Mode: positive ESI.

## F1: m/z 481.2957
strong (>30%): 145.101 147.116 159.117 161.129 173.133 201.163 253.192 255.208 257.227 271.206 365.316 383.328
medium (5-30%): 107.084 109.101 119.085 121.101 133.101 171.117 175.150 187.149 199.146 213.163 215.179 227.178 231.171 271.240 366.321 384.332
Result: Likely formula C27H48O7S ([M+H-2H2O]+, ion C27H45O5S+). Class: Steroids and steroid derivatives. (p = 0.82). It comes off at 5.4 min.
Peak assignments: 109.101 C8H13+; 119.085 C9H11+; 121.101 C9H13+; 133.101 C10H13+; 145.101 C11H13+; 147.116 C11H15+; 159.117 C12H15+; 171.117 C13H15+; 173.133 C13H17+; 175.150 C10H23S+; 201.163 C15H21+; 213.163 C16H21+; 215.179 C16H23+; 227.178 C17H23+; 257.227 C19H29+; 271.206 C19H27O+; 271.240 C20H31+; 383.328 C27H43O+

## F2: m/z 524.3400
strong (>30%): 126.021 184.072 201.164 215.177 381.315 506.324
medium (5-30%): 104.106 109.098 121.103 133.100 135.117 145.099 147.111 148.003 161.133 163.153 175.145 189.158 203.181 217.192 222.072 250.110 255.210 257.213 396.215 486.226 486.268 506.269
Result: Low-mass fragments fit 161.133 C12H17+, 135.117 C10H15+, 104.106 C5H14NO+. It comes off at 5.4 min.

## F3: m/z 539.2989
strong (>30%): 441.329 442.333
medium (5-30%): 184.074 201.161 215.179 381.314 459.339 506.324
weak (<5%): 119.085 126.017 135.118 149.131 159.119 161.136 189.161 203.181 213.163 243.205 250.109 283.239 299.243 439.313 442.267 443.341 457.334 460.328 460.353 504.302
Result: Tentative composition C27H48NaO7S+. This scan alone may not settle the call. Much of the strong signal is not assigned to this ion. It comes off at 5.4 min.

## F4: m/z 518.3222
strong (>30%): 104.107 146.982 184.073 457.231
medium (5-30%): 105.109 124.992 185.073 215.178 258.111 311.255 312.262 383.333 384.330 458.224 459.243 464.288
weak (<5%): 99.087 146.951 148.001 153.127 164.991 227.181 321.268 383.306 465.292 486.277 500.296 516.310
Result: Likely formula C26H48NO7P ([M+H]+, ion C26H49NO7P+). Class: Glycerophospholipids. (p = 0.79). It comes off at 5.5 min.
Peak assignments: 104.107 C5H14NO+; 184.073 C5H15NO4P+; 215.178 C16H23+

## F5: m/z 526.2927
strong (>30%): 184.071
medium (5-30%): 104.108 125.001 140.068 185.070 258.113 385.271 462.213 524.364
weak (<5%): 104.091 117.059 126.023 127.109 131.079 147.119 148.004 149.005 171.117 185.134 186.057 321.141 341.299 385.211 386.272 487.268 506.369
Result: Composition C27H45NO7P+; not identified further. This scan alone may not settle the call. It comes off at 5.7 min.

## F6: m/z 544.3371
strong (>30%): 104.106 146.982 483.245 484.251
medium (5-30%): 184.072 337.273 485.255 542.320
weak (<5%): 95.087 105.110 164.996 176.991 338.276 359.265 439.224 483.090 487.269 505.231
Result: Tentative composition C28H51NO7P+. Much of the strong signal is not assigned to this ion. It comes off at 5.7 min.

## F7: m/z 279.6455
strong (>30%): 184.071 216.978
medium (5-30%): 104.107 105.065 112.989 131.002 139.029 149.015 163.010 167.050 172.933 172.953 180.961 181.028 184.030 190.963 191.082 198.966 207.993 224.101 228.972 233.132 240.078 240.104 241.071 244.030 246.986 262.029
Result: Unknown. It comes off at 5.7 min.

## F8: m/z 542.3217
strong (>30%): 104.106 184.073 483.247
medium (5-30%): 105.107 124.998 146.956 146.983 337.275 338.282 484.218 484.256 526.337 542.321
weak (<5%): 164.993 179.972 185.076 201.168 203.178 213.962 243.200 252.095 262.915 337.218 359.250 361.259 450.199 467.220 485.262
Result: Composition C26H50NNaO7P+; not identified further. Class: Glycerophospholipids. This scan alone may not settle the call. (p = 0.93). It comes off at 5.8 min.
Peak assignments: 104.106 C5H14NO+; 146.983 C4H4O4P+; 164.993 C2H7NaO5P+; 337.275 C21H37O3+; 483.247 C23H41NaO7P+; 542.321 C26H50NNaO7P+ precursor

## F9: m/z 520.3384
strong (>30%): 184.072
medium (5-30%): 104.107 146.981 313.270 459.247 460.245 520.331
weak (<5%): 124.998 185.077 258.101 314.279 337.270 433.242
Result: A weak lead: LPC 18:2, C26H50NO7P, [M+H]+. (p = 0.54). It comes off at 5.8 min.
Peak assignments: 104.107 C5H14NO+; 184.072 C5H15NO4P+

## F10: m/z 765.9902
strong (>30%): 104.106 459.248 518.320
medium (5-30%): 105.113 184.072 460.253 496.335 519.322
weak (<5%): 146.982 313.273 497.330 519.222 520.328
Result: Low-mass fragments fit 105.113 C3H13N4+, 104.106 C5H14NO+. It comes off at 5.9 min.

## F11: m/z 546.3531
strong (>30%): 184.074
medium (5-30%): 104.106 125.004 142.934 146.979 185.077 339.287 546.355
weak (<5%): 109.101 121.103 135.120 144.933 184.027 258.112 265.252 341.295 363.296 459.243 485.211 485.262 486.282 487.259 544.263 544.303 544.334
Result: A weak lead: LPC 20:3, C28H52NO7P, [M+H]+. (p = 0.69). It comes off at 5.9 min.
Peak assignments: 104.106 C5H14NO+; 184.074 C5H15NO4P+; 339.287 C21H39O3+; 546.355 C28H53NO7P+ precursor

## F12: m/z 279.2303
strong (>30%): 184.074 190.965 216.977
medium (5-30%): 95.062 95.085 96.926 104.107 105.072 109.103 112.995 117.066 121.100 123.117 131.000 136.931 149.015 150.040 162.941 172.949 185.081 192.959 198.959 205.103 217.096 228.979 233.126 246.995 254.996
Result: Low-mass fragments fit 123.117 C9H15+, 95.085 C7H11+. It comes off at 6.0 min.

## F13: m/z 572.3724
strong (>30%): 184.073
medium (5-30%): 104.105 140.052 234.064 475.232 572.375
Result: Tentative composition C30H55NO7P+. (p = 0.74). It comes off at 6.1 min.
Peak assignments: 184.073 C5H15NO4P+; 572.375 C30H55NO7P+ precursor

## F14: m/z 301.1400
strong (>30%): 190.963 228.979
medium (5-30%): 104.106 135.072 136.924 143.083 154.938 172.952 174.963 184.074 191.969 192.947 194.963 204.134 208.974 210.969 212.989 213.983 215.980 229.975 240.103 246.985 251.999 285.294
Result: Tentative composition C16H22NaO4+. Another ion of the same compound would help confirm this. Much of the strong signal is not assigned to this ion. It comes off at 6.3 min.

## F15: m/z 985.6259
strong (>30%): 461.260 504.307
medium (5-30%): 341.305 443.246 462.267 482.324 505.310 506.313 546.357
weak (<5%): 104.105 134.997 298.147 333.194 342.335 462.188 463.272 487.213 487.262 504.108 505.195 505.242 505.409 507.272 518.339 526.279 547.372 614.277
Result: Tentative composition C46H96N2NaO14P2+. (p = 0.78). It comes off at 6.4 min.

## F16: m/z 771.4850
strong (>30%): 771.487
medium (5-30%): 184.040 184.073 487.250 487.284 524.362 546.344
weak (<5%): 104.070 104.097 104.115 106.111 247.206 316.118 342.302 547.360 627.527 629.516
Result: A weak lead: PS 34:5, C40H68NO10P, [M+NH4]+. This scan alone may not settle the call. (p = 0.68). It comes off at 6.4 min.
Peak assignments: 104.070 C4H10NO2+; 184.040 C11H6NO2+; 184.073 C5H15NO4P+; 247.206 C17H27O+; 316.118 C17H18NO5+; 487.284 C25H44O7P+; 546.344 C31H48NO7+; 771.487 C40H72N2O10P+ precursor

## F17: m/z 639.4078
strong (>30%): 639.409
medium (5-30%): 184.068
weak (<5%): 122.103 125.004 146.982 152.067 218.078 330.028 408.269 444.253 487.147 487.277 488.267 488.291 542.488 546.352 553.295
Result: Tentative composition C33H60NaO10+. This scan alone may not settle the call. It comes off at 6.5 min.

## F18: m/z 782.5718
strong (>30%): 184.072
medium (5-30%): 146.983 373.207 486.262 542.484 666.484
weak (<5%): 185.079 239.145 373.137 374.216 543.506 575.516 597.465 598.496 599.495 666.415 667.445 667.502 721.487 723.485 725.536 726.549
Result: Likely the lipid PC 36:4 (C44H80NO8P, [M+H]+). This scan alone may not settle the call. (p = 0.72). It comes off at 7.1 min.
Peak assignments: 184.072 C5H15NO4P+; 486.262 C24H41NO7P+; 666.484 C38H69NO6P+

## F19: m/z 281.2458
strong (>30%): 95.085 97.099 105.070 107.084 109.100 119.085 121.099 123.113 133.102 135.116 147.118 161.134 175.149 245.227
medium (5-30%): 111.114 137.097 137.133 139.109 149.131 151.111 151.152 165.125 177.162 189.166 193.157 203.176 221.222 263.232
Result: Composition C18H33O2+; not identified further. This scan alone may not settle the call. It comes off at 7.2 min.

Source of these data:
Source given for the study: animalia
MS platform: maXis
Preparation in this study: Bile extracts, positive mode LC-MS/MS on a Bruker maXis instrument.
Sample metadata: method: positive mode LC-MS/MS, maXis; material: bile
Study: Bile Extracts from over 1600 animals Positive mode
Keywords: Bile Acids, Animals, Bile Salts
